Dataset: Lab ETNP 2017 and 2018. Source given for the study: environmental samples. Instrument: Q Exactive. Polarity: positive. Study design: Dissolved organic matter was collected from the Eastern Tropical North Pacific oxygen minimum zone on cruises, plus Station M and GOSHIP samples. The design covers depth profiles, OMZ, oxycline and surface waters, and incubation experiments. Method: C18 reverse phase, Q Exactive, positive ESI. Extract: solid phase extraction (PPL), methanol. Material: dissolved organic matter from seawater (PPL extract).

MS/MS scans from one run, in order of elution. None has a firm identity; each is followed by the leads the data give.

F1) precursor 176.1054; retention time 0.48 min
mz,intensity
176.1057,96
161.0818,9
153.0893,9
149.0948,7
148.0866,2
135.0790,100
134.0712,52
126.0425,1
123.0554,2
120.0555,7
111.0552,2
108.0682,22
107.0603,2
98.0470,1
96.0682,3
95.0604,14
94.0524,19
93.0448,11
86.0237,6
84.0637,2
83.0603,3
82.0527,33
Fragments with one fitting formula: 161.0818 C8H9N4+, 134.0712 C7H8N3+, 120.0555 C6H6N3+. Formula: undetermined. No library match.

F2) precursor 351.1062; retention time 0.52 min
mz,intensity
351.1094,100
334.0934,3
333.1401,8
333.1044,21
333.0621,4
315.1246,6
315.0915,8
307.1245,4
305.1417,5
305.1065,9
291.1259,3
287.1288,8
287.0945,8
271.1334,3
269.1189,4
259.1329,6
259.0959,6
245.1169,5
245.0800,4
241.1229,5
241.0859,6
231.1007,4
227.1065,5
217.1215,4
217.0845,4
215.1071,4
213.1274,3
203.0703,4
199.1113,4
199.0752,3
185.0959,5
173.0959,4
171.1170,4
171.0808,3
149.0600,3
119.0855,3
Fragments with one fitting formula: 171.1170 C13H15+, 119.0855 C9H11+. Formula: undetermined. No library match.

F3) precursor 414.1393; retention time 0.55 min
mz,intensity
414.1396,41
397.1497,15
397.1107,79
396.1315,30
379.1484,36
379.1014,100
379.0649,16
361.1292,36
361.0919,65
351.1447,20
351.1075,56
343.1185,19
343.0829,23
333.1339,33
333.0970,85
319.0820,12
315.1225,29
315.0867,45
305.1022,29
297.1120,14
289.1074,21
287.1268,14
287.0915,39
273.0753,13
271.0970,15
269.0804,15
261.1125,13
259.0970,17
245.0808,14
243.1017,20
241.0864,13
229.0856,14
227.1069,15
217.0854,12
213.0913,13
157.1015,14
Likely formula C18H20O10 ([M+NH4]+, ion C18H24NO10+).
Peaks: 414.1396 C18H24NO10+ precursor; 379.1014 C18H19O9+; 361.0919 C18H17O8+; 351.1075 C17H19O8+; 333.0970 C17H17O7+; 319.0820 C16H15O7+; 315.0867 C17H15O6+; 305.1022 C16H17O6+; 289.1074 C16H17O5+; 287.1268 C17H19O4+; 287.0915 C16H15O5+; 273.0753 C15H13O5+; 271.0970 C16H15O4+; 269.0804 C16H13O4+; 261.1125 C15H17O4+; 259.0970 C15H15O4+; 245.0808 C14H13O4+; 243.1017 C15H15O3+; 241.0864 C15H13O3+; 229.0856 C14H13O3+; 227.1069 C15H15O2+; 217.0854 C13H13O3+; 213.0913 C14H13O2+; 157.1015 C12H13+

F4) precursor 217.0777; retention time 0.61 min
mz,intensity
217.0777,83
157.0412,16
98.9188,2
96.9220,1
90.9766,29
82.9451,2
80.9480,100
Tentative composition C13H14OP+. A better scan would help confirm this. Much of the strong signal is not assigned to this ion.

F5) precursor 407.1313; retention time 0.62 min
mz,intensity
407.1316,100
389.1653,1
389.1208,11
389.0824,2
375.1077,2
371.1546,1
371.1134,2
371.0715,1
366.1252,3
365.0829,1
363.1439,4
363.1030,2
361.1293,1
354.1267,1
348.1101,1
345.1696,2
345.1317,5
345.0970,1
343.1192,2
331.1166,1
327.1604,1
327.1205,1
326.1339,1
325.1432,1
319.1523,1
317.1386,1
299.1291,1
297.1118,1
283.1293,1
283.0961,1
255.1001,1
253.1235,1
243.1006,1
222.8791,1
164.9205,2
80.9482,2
Tentative composition C18H24NaO9+.

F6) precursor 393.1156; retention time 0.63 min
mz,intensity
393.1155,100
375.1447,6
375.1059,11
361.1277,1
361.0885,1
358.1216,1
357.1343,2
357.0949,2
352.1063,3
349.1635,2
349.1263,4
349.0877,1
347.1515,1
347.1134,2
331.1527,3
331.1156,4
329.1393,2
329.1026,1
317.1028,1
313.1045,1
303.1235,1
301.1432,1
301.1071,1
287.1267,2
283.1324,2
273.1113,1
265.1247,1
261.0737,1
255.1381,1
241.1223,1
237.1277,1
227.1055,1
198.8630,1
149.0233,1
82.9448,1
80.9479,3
Likely formula C17H22O9 ([M+Na]+, ion C17H22NaO9+).

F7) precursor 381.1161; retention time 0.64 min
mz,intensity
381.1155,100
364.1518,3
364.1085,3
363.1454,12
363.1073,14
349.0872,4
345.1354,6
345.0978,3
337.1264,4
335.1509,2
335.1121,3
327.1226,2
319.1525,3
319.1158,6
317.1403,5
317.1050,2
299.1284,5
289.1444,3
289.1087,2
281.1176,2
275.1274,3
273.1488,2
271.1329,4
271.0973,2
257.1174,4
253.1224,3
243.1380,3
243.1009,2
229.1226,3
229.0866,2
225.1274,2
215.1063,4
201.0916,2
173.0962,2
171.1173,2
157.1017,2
Mass differences fit CO2 to 337.1264. Fragments with one fitting formula: 171.1173 C13H15+. Formula: undetermined. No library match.

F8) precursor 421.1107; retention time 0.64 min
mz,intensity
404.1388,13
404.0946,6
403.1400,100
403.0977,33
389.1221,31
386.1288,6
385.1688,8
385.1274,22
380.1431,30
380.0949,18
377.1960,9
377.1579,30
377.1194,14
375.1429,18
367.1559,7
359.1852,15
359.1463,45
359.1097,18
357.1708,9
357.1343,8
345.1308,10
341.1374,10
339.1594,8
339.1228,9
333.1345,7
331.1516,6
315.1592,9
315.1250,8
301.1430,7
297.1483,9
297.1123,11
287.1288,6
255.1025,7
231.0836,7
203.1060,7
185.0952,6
The ion is C18H22NaO10+. This ion alone may not settle the call.

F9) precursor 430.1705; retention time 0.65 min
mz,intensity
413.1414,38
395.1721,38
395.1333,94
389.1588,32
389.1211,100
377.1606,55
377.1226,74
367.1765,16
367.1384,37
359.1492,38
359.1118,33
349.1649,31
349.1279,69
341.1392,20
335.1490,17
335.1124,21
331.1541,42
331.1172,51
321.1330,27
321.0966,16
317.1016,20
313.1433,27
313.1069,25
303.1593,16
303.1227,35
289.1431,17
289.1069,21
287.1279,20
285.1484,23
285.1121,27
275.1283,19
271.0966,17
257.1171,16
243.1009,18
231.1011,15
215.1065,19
Likely formula C19H24O10 ([M+NH4]+, ion C19H28NO10+).
Peaks: 395.1333 C19H23O9+; 377.1226 C19H21O8+; 367.1384 C18H23O8+; 359.1118 C19H19O7+; 349.1279 C18H21O7+; 335.1490 C18H23O6+; 335.1124 C17H19O7+; 331.1172 C18H19O6+; 321.1330 C17H21O6+; 321.0966 C16H17O7+; 317.1016 C17H17O6+; 313.1069 C18H17O5+; 303.1593 C18H23O4+; 303.1227 C17H19O5+; 289.1431 C17H21O4+; 289.1069 C16H17O5+; 287.1279 C17H19O4+; 285.1484 C18H21O3+; 285.1121 C17H17O4+; 275.1283 C16H19O4+; 271.0966 C16H15O4+; 257.1171 C16H17O3+; 231.1011 C14H15O3+; 215.1065 C14H15O2+

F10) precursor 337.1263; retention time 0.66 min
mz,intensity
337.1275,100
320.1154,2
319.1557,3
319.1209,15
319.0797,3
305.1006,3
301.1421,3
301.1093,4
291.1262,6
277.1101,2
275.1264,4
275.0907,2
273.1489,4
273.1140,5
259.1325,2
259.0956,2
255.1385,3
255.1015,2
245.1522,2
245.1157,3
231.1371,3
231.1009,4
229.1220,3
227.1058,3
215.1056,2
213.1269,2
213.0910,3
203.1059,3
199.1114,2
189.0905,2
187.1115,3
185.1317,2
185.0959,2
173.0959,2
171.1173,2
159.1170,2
Mass differences fit CH4O to 305.1006. Fragments with one fitting formula: 171.1173 C13H15+, 159.1170 C12H15+. Formula: undetermined. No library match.

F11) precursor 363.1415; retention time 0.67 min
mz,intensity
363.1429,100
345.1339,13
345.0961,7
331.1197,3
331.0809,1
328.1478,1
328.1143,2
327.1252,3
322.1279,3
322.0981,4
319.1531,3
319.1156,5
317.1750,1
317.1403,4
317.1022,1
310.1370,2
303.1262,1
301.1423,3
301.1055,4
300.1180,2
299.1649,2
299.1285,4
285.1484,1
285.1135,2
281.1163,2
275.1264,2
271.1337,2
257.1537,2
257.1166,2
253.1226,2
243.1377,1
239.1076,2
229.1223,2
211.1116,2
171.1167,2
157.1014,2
Reads as metal adduct ion.

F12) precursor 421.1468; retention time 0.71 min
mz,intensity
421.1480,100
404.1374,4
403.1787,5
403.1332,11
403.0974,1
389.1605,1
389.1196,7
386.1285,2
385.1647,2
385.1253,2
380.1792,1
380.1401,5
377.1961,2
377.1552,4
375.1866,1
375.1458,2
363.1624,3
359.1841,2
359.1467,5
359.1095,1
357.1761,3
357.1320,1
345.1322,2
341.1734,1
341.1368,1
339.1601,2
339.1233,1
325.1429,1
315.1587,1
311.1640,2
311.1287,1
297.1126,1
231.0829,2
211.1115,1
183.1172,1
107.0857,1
Likely formula C19H26O9 ([M+Na]+, ion C19H26NaO9+).

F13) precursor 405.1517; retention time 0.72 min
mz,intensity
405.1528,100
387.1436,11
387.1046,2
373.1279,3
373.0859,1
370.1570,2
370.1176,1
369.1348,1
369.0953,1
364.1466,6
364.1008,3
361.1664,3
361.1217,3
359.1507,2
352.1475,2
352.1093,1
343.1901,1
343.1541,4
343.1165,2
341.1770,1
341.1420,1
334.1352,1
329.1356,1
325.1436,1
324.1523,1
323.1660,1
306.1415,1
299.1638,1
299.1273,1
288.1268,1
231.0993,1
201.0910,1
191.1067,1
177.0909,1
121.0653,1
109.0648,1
Tentative composition C19H26NaO8+.

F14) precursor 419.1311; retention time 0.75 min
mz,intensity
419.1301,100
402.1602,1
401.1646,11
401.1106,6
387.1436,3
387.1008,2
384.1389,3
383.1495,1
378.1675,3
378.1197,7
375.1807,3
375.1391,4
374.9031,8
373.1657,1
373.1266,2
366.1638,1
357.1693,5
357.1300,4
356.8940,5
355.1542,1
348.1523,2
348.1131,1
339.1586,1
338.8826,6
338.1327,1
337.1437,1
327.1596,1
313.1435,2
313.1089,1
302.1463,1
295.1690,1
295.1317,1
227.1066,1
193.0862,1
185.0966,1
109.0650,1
Tentative composition C19H24NaO9+.

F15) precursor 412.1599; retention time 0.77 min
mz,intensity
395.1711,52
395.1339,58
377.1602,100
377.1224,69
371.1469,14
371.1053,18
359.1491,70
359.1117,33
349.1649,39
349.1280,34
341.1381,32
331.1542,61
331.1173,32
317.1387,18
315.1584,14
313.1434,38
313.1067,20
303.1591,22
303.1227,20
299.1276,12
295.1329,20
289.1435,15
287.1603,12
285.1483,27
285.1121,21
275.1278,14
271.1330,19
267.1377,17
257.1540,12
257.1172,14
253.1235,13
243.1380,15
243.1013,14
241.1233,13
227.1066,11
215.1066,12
Likely formula C19H22O9 ([M+NH4]+, ion C19H26NO9+).
Peaks: 395.1339 C19H23O9+; 377.1224 C19H21O8+; 359.1117 C19H19O7+; 349.1280 C18H21O7+; 331.1173 C18H19O6+; 317.1387 C18H21O5+; 313.1067 C18H17O5+; 303.1591 C18H23O4+; 303.1227 C17H19O5+; 299.1276 C18H19O4+; 289.1435 C17H21O4+; 285.1483 C18H21O3+; 285.1121 C17H17O4+; 275.1278 C16H19O4+; 271.1330 C17H19O3+; 267.1377 C18H19O2+; 257.1540 C17H21O2+; 257.1172 C16H17O3+; 243.1380 C16H19O2+; 243.1013 C15H15O3+; 227.1066 C15H15O2+; 215.1066 C14H15O2+

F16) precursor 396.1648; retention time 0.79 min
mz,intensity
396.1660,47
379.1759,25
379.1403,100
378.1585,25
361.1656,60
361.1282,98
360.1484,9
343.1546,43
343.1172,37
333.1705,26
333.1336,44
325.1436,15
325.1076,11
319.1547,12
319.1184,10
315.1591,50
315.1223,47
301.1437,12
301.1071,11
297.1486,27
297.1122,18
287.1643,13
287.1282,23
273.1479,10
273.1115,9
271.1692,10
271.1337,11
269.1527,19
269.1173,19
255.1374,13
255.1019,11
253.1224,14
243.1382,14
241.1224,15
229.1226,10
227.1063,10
Likely formula C19H22O8 ([M+NH4]+, ion C19H26NO8+).
Peaks: 396.1660 C19H26NO8+ precursor; 361.1282 C19H21O7+; 343.1172 C19H19O6+; 333.1336 C18H21O6+; 325.1076 C19H17O5+; 319.1547 C18H23O5+; 319.1184 C17H19O6+; 315.1223 C18H19O5+; 301.1437 C18H21O4+; 301.1071 C17H17O5+; 297.1122 C18H17O4+; 287.1643 C18H23O3+; 287.1282 C17H19O4+; 273.1479 C17H21O3+; 273.1115 C16H17O4+; 271.1692 C18H23O2+; 271.1337 C17H19O3+; 269.1527 C18H21O2+; 269.1173 C17H17O3+; 255.1374 C17H19O2+; 255.1019 C16H15O3+; 253.1224 C17H17O2+; 243.1382 C16H19O2+; 241.1224 C16H17O2+; 229.1226 C15H17O2+; 227.1063 C15H15O2+
